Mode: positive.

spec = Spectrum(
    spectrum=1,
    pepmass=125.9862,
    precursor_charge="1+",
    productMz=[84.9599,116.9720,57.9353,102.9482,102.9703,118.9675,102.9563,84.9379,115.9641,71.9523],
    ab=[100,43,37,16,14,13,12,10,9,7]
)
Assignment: Reads as inorganic or metal-containing ion. (p = 0.80). Eluted at 5.8 min.

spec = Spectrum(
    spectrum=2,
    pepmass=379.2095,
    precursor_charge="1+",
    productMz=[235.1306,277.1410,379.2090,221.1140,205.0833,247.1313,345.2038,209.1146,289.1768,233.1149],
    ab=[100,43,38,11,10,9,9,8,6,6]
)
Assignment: Ion C19H32NaO6+, likely [M+Na]+ of C19H32O6; structure open. A better scan would help confirm this. (p = 0.77). Eluted at 5.8 min.
Peaks:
  m/z 205.0833 C10H14NaO3+ (C9H18O3 lost)
  m/z 209.1146 C10H18NaO3+ (C9H14O3 lost)
  m/z 233.1149 C12H18NaO3+ (C7H14O3 lost)
  m/z 235.1306 C12H20NaO3+ (C7H12O3 lost)
  m/z 247.1313 C13H20NaO3+ (C6H12O3 lost)
  m/z 277.1410 C14H22NaO4+ (C5H10O2 lost)
  m/z 289.1768 C16H26NaO3+ (C3H6O3 lost)
  m/z 379.2090 C19H32NaO6+ precursor

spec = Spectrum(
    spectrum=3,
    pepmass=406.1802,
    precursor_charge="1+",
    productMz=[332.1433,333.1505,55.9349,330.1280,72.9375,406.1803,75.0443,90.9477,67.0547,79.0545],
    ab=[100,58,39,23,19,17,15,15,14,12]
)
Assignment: Probably not a sample metabolite as such: iron adduct ion, FeC18H37NO3Cl+. (p = 0.54). Eluted at 5.8 min.

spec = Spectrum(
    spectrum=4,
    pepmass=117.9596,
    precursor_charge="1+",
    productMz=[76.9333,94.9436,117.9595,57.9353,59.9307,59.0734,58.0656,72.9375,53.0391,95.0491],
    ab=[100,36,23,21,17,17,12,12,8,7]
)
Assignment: Reads as inorganic or metal-containing ion. (p = 0.80). Eluted at 5.8 min.

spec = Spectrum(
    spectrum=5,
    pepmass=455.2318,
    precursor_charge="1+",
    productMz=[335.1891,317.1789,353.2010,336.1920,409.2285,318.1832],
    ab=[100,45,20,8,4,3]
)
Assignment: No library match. Tentative formulas, best first: C29H31N2O3+ (score 0.24, explains 81%). Eluted at 5.8 min.

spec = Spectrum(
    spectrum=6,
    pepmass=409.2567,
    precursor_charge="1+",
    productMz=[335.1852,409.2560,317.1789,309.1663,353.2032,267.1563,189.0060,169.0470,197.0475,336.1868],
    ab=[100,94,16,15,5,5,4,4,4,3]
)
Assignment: Best ion formula, uncertain: C21H38NaO6+. A better scan would help confirm this. Eluted at 5.9 min.

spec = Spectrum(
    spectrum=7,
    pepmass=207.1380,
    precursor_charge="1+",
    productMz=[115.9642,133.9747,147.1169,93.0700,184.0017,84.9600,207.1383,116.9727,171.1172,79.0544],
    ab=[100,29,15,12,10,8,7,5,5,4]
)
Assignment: Best ion formula, uncertain: C13H19O2+. Some main peaks are unassigned, so the spectrum may be mixed. Eluted at 5.9 min.

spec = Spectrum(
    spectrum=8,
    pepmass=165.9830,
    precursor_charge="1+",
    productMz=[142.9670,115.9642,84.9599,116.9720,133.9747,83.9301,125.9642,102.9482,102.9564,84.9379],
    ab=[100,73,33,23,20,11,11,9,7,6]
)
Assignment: Reads as inorganic or metal-containing ion. (p = 0.80). Eluted at 5.9 min.

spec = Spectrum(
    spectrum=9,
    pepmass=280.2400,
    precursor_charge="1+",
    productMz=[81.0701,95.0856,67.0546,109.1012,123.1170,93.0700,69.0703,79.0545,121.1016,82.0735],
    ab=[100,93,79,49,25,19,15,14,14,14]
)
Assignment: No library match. No formula scored well. By mass alone: 123.1170 C9H15+, 121.1016 C9H13+, 109.1012 C8H13+, 95.0856 C7H11+, 93.0700 C7H9+, 81.0701 C6H9+, 79.0545 C6H7+, 69.0703 C5H9+, 67.0546 C5H7+. Eluted at 6.0 min.

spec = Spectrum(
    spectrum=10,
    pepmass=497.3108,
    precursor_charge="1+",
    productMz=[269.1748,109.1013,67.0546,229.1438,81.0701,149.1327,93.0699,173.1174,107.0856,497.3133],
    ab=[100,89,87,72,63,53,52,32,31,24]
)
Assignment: Best ion formula, uncertain: C27H45O8+. (p = 0.53). Eluted at 6.1 min.
Peaks:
  m/z 67.0546 C5H7+
  m/z 81.0701 C6H9+
  m/z 93.0699 C7H9+
  m/z 107.0856 C8H11+
  m/z 109.1013 C8H13+
  m/z 149.1327 C11H17+
  m/z 173.1174 C9H17O3+
  m/z 229.1438 C12H21O4+
  m/z 269.1748 C15H25O4+
  m/z 497.3133 C27H45O8+ precursor

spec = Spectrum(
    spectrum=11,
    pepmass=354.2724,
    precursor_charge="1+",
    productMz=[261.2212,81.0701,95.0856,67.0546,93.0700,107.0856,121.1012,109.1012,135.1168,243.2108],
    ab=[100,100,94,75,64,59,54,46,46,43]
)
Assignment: Best ion formula, uncertain: C21H37O4+. What was isolated is the M+1 isotope of that ion. (p = 0.84). Eluted at 6.1 min.

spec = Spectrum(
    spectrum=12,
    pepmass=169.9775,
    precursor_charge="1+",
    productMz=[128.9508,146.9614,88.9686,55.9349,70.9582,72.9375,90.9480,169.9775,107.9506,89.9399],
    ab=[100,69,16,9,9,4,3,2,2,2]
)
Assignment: Reads as inorganic or metal-containing ion. (p = 0.80). Eluted at 6.1 min.

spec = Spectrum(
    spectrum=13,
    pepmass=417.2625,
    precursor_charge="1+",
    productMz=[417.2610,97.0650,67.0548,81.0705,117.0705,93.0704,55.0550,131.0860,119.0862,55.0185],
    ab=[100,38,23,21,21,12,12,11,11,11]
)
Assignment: Best ion formula, uncertain: C23H38NaO5+. A better scan would help confirm this. (p = 0.70). Eluted at 6.1 min.
Chance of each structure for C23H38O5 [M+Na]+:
  Gemeprost, CCCCC(C)(C)C(O)C=CC1C(O)CC(=O)C1CCCCC=CC(=O)OC, p=0.15
  other, p=0.85
Peaks:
  m/z 55.0185 C3H3O+
  m/z 55.0550 C4H7+
  m/z 67.0548 C5H7+
  m/z 81.0705 C6H9+
  m/z 93.0704 C7H9+
  m/z 97.0650 C6H9O+
  m/z 117.0705 C9H9+
  m/z 119.0862 C9H11+
  m/z 131.0860 C10H11+
  m/z 417.2610 C23H38NaO5+ precursor

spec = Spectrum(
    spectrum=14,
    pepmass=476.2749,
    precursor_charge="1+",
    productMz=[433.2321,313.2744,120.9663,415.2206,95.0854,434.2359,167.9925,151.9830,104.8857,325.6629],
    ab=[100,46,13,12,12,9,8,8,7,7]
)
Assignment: Tentatively the lipid LPE 16:0 (C21H44NO7P, [M+Na]+). (p = 0.59). Eluted at 6.2 min.
Peaks:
  m/z 95.0854 C7H11+
  m/z 313.2744 C19H37O3+ (C2H7NNaO4P lost)
  m/z 433.2321 C19H39NaO7P+ (C2H5N lost)

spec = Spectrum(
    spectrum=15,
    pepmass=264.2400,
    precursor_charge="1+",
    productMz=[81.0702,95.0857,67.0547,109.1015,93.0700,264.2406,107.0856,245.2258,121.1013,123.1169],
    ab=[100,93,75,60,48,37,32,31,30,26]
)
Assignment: Best ion formula, uncertain: C18H31O+. What was isolated is the M+1 isotope of that ion. (p = 0.51). Eluted at 6.2 min.

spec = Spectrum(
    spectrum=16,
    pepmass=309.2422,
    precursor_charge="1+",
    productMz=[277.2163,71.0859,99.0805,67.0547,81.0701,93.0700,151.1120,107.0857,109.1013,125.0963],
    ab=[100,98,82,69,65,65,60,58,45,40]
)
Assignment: Tentatively the lipid FA 18:3;O methyl ester (C19H32O3, [M+H]+). (p = 0.63). Eluted at 6.2 min.
Peaks:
  m/z 67.0547 C5H7+
  m/z 71.0859 C5H11+
  m/z 81.0701 C6H9+
  m/z 93.0700 C7H9+
  m/z 99.0805 C6H11O+
  m/z 107.0857 C8H11+
  m/z 109.1013 C8H13+
  m/z 125.0963 C8H13O+ (C11H20O2 lost)
  m/z 151.1120 C10H15O+ (C9H18O2 lost)
  m/z 277.2163 C18H29O2+ (CH4O lost)

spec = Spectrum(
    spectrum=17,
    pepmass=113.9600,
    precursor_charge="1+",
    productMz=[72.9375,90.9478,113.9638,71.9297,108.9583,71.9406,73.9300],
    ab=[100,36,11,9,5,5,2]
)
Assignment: Reads as inorganic or metal-containing ion. (p = 0.80). Eluted at 6.3 min.

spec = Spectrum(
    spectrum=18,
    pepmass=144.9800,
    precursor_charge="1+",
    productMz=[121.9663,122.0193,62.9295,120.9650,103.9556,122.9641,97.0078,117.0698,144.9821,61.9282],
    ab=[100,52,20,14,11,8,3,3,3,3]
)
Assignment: Reads as inorganic or metal-containing ion. (p = 0.80). Eluted at 6.3 min.

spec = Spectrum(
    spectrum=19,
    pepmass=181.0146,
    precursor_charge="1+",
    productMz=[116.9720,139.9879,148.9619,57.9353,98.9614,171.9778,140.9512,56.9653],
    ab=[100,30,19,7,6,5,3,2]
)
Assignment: Reads as inorganic or metal-containing ion. (p = 0.80). Eluted at 6.3 min.

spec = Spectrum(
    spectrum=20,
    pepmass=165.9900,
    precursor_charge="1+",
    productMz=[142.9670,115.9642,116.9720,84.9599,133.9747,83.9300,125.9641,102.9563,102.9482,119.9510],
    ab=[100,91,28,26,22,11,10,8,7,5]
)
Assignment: Reads as inorganic or metal-containing ion. (p = 0.80). Eluted at 6.3 min.

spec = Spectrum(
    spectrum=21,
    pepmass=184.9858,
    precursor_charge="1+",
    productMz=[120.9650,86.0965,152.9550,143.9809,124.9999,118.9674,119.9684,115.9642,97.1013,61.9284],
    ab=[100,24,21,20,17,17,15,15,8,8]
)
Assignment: Reads as inorganic or metal-containing ion. (p = 0.80). Eluted at 6.3 min.

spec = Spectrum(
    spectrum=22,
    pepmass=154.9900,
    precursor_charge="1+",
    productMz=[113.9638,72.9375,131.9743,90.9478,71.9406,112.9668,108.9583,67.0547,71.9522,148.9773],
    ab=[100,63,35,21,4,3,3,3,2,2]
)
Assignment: Reads as inorganic or metal-containing ion. (p = 0.80). Eluted at 6.3 min.

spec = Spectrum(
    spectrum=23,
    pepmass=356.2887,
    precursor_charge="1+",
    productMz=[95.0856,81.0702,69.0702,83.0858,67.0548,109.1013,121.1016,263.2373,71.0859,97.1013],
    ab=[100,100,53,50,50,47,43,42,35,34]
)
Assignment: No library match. No formula scored well. By mass alone: 121.1016 C9H13+, 109.1013 C8H13+, 97.1013 C7H13+, 95.0856 C7H11+, 83.0858 C6H11+, 81.0702 C6H9+, 71.0859 C5H11+, 69.0702 C5H9+, 67.0548 C5H7+. Eluted at 6.3 min.

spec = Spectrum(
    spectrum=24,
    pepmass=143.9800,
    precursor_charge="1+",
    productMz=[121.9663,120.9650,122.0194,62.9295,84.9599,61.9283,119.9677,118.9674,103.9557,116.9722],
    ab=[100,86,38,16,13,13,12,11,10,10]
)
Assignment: Reads as inorganic or metal-containing ion. (p = 0.80). Eluted at 6.3 min.

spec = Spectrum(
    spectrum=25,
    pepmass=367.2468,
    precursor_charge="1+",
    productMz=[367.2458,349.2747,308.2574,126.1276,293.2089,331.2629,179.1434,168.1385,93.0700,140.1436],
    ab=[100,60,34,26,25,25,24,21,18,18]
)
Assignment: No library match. No formula scored well. By mass alone: 168.1385 C10H18NO+, 140.1436 C9H18N+, 126.1276 C8H16N+, 93.0700 C7H9+. Eluted at 6.3 min.

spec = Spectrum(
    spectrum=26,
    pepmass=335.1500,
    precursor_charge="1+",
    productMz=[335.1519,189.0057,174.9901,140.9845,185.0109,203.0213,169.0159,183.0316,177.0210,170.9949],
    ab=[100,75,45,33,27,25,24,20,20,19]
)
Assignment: Probably not a sample metabolite as such: nickel adduct ion, NiC16H27N3O+. (p = 0.84). Eluted at 6.3 min.

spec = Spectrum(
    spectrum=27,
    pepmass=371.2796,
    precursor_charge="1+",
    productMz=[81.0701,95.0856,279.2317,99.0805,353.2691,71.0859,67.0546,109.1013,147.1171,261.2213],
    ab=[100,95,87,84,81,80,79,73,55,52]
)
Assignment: Ion C21H39O5+, likely [M+H]+ of C21H38O5; structure open. (p = 0.71). Eluted at 6.3 min.
Peaks:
  m/z 67.0546 C5H7+
  m/z 71.0859 C5H11+
  m/z 81.0701 C6H9+
  m/z 95.0856 C7H11+
  m/z 99.0805 C6H11O+
  m/z 109.1013 C8H13+
  m/z 147.1171 C11H15+
  m/z 261.2213 C18H29O+ (C3H10O4 lost)
  m/z 279.2317 C18H31O2+ (C3H8O3 lost)
  m/z 353.2691 C21H37O4+ (H2O lost)

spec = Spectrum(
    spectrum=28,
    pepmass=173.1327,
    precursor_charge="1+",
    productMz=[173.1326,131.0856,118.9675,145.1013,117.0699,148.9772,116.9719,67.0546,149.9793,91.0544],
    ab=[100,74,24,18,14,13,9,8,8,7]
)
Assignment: The ion is C13H17+. A better scan would help confirm this. (p = 0.91). Eluted at 6.4 min.
Peaks:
  m/z 67.0546 C5H7+ (C8H10 lost)
  m/z 91.0544 C7H7+ (C6H10 lost)
  m/z 117.0699 C9H9+ (C4H8 lost)
  m/z 131.0856 C10H11+ (C3H6 lost)
  m/z 145.1013 C11H13+ (C2H4 lost)
  m/z 173.1326 C13H17+ precursor

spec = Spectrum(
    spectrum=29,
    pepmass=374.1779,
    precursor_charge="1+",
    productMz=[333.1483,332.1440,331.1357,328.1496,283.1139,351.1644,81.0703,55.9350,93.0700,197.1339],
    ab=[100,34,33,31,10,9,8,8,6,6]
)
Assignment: Reads as metal adduct ion. (p = 0.58). Eluted at 6.4 min.

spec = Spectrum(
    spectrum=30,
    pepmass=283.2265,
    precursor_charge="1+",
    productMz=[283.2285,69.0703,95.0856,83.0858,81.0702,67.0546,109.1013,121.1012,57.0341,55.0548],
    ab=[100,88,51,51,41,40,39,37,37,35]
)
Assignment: Tentatively the lipid MG 14:1 (C17H32O4, [M+H-H2O]+). (p = 0.54). Eluted at 6.4 min.
Peaks:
  m/z 55.0548 C4H7+
  m/z 57.0341 C3H5O+
  m/z 67.0546 C5H7+
  m/z 69.0703 C5H9+
  m/z 81.0702 C6H9+
  m/z 83.0858 C6H11+
  m/z 95.0856 C7H11+ (C10H20O3 lost)
  m/z 109.1013 C8H13+ (C9H18O3 lost)
  m/z 121.1012 C9H13+ (C8H18O3 lost)
  m/z 283.2285 C17H31O3+ precursor

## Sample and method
Source: Mus musculus
Acquired on: Q Exactive
Extract: methanol-water (1:1)
Sex: female
Material: uterus
Method: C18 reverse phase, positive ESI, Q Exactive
Dataset: ABX 3D Mouse Plates 17-21
Tags: Antibiotics, mouse models
